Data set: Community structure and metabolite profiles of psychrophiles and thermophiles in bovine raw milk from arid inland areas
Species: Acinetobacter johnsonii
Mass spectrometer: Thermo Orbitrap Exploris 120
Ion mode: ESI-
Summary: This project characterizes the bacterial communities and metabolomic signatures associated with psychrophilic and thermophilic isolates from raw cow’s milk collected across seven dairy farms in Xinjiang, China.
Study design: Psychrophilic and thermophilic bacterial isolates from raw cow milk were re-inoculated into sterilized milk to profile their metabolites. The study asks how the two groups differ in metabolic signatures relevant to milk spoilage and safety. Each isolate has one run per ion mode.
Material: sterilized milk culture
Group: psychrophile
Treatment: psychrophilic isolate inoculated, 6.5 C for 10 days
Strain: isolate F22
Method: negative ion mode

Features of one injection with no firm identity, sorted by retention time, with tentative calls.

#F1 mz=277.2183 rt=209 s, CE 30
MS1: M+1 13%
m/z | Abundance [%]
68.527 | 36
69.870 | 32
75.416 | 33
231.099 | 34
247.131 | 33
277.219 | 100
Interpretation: Best ion formula, uncertain: C18H29O2-. A better scan would help confirm this. Some main peaks are unassigned, so the spectrum may be mixed.

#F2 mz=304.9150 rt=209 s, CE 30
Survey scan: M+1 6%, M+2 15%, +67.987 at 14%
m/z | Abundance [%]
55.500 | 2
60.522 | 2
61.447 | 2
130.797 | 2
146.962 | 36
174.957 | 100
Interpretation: Likely inorganic or metal-containing ion. A better scan would help confirm this. Confidence 0.78.

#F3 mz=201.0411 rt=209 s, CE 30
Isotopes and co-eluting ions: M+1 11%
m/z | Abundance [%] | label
56.389 | 22 | 
111.009 | 76 | C5H3O3-
113.631 | 24 | 
121.030 | 29 | C7H5O2-
201.041 | 100 | C8H9O6- precursor
Interpretation: Ion C8H9O6-, likely [M-H]- of C8H10O6; structure open. Confidence 0.77.
